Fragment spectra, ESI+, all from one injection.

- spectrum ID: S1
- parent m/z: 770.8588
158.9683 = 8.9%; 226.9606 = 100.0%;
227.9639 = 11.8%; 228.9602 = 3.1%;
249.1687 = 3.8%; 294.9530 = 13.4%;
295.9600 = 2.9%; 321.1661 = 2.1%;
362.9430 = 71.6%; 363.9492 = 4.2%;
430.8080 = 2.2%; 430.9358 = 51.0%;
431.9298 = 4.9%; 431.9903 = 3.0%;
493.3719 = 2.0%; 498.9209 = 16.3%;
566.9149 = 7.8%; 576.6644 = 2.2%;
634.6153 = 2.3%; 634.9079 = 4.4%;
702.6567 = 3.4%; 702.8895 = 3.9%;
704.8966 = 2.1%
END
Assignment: Reads as salt cluster ion (C11H7O18F6Na10+). This scan alone may not settle the call. RT = 13.0 min

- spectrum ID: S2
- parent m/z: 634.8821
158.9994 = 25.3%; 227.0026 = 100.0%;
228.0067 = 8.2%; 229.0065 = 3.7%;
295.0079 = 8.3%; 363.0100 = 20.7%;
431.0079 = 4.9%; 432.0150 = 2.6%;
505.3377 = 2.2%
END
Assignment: Likely inorganic or metal-containing ion. This scan alone may not settle the call. RT = 12.7 min

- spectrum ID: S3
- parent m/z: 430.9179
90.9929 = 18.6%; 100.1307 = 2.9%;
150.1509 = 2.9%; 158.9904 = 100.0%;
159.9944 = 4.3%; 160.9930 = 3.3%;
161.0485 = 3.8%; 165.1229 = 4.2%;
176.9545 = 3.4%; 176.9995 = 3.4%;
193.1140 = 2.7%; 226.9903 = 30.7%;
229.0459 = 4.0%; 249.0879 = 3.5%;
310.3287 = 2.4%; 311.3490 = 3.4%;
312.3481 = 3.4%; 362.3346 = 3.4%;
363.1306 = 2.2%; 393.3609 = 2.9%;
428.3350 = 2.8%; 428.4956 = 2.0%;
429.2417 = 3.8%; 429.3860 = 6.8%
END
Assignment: Reads as salt cluster ion (C6O6F9Na4+). This scan alone may not settle the call. RT = 12.7 min

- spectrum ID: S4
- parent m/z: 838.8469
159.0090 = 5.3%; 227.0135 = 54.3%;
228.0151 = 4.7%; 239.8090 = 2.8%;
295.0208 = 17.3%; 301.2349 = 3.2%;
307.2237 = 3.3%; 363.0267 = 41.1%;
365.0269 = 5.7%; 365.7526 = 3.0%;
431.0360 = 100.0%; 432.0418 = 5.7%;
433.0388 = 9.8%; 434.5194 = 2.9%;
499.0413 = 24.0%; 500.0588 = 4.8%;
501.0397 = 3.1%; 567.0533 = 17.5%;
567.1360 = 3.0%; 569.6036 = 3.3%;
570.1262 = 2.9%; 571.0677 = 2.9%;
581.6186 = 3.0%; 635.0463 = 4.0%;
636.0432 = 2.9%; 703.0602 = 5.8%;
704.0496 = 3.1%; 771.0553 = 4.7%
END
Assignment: Reads as salt cluster ion (C12H8O20F6Na11+). This scan alone may not settle the call. RT = 12.7 min

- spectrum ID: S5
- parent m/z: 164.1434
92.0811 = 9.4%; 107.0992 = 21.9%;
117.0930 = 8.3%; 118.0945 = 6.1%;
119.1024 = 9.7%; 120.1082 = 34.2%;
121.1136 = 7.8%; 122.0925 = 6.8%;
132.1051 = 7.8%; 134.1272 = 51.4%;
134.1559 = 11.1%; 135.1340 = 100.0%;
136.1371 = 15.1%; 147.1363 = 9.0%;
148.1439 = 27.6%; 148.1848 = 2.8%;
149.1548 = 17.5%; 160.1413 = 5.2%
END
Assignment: Best ion formula, uncertain: C11H18N+. This scan alone may not settle the call. Some main peaks are unassigned, so the spectrum may be mixed. RT = 12.7 min

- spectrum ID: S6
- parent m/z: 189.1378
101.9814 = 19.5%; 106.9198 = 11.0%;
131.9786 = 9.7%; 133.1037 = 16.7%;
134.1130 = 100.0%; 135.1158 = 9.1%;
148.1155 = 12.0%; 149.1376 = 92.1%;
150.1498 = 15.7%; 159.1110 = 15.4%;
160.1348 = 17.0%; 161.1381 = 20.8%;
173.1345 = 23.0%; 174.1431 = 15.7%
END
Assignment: Best ion formula, uncertain: C12H17N2+. This scan alone may not settle the call. Some main peaks are unassigned, so the spectrum may be mixed. RT = 13.1 min

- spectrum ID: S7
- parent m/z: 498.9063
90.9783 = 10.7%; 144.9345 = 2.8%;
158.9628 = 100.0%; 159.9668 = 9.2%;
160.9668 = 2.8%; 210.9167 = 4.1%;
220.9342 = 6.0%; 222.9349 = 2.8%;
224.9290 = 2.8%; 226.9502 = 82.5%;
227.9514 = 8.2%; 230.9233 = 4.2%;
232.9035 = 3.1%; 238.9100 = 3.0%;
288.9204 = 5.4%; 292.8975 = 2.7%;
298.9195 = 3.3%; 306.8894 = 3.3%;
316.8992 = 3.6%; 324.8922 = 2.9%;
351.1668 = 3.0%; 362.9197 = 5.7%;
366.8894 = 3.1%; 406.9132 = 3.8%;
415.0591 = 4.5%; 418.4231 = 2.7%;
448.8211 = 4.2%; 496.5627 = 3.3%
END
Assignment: Likely inorganic or metal-containing ion. RT = 13.2 min

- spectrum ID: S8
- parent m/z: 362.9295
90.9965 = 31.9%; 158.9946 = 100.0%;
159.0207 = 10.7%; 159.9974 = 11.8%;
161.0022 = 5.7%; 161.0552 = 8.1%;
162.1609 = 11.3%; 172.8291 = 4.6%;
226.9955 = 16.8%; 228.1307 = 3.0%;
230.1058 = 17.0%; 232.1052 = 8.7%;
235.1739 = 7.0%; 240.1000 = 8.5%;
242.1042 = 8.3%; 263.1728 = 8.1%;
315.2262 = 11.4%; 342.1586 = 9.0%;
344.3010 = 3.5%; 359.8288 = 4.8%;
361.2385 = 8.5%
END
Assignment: Reads as salt cluster ion (C5H5O10Na6+). This scan alone may not settle the call. RT = 12.6 min

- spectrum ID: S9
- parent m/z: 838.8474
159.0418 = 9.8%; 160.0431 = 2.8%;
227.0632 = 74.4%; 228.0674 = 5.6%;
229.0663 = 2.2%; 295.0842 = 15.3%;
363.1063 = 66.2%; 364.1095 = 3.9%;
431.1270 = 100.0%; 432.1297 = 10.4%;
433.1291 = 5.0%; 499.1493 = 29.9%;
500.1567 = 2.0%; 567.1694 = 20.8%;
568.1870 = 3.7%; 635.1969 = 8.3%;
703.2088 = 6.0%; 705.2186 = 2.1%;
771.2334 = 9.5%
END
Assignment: Reads as salt cluster ion (C12H8O20F6Na11+). This scan alone may not settle the call. RT = 13.1 min

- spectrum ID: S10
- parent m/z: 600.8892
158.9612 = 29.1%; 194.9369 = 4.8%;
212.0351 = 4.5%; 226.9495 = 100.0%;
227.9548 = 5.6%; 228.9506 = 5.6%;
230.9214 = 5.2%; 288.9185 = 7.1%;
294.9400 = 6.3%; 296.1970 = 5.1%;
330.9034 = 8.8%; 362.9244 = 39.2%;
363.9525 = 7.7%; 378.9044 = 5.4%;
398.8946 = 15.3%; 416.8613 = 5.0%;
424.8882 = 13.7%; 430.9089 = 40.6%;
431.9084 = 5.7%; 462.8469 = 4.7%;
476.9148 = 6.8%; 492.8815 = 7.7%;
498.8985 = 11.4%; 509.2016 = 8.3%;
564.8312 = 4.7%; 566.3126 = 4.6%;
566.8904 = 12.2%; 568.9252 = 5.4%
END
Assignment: Likely inorganic or metal-containing ion. This scan alone may not settle the call. RT = 13.2 min

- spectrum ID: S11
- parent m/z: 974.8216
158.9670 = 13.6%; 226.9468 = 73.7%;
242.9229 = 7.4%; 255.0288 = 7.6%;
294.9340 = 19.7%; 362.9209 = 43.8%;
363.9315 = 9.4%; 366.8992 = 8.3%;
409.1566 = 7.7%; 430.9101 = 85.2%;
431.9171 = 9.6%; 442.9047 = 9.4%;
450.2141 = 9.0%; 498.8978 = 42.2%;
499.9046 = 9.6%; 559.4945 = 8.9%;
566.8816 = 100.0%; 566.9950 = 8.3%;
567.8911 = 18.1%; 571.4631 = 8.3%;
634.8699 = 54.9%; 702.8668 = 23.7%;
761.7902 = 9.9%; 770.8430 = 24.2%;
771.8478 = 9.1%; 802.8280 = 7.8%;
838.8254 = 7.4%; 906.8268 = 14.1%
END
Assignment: Reads as salt cluster ion (C14H14O28Na15+). RT = 12.9 min

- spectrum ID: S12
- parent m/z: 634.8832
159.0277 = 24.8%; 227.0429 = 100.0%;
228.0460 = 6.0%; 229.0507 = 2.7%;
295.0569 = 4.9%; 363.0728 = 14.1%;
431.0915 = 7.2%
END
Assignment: Likely inorganic or metal-containing ion. This scan alone may not settle the call. RT = 13.2 min

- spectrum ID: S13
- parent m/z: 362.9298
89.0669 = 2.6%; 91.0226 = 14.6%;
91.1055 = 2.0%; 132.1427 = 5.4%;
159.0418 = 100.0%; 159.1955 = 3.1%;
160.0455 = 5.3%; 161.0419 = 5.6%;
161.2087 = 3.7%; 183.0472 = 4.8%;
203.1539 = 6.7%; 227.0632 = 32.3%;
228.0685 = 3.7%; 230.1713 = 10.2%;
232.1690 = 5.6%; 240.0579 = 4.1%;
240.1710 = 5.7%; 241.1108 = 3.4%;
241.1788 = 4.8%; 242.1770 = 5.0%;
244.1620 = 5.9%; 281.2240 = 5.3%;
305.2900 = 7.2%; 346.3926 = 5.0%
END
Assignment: Likely inorganic or metal-containing ion. This scan alone may not settle the call. RT = 13.2 min

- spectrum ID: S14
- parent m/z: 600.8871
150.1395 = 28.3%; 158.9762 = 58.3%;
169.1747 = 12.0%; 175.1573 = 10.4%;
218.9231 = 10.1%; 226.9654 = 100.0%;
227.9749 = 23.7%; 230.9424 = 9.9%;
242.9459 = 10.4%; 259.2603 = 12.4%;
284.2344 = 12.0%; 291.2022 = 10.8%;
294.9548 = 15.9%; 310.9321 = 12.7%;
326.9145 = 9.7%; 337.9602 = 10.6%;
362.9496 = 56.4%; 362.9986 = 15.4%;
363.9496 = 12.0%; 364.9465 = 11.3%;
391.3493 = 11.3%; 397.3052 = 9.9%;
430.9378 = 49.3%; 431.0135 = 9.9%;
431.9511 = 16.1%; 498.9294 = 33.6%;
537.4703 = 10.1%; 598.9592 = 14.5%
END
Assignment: Likely inorganic or metal-containing ion. This scan alone may not settle the call. RT = 12.4 min

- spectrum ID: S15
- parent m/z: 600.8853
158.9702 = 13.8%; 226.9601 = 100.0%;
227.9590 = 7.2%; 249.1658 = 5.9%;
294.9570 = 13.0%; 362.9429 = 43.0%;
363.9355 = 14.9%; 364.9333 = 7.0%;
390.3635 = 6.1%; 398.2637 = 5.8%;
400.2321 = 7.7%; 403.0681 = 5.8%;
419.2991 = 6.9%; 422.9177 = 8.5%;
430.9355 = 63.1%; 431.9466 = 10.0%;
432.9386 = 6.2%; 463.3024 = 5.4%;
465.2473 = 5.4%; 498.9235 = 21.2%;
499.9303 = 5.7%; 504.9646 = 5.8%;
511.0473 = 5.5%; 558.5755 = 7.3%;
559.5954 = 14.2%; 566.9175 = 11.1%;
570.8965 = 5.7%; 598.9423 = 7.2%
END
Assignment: Likely inorganic or metal-containing ion. This scan alone may not settle the call. RT = 12.8 min

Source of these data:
Source given for the study: Scleractinia
Mass spectrometer: maXis
Preparation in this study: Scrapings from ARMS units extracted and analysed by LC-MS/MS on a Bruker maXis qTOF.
Method: maXis qTOF LC-MS
Material: ARMS unit scrapings
Setting: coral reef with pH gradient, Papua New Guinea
Dataset: Papua New Guinea pH gradient ARMS
MassIVE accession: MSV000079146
